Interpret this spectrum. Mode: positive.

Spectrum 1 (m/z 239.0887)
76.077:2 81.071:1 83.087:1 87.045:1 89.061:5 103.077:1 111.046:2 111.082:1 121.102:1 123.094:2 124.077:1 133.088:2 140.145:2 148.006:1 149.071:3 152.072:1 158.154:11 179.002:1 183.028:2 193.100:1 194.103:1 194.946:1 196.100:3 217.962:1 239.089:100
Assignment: Ion formula C10H16NaO5+; adduct and structure open. Another ion of the same compound would help confirm this. Eluted at 190 s.

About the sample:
Species: Homo sapiens
MS platform: Q Exactive
Study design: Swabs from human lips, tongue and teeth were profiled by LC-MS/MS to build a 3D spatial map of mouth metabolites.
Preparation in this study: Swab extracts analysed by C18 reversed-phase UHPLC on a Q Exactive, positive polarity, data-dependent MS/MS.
Method: C18 RP-UHPLC, Q Exactive, positive mode
Material: mouth swab
Dataset: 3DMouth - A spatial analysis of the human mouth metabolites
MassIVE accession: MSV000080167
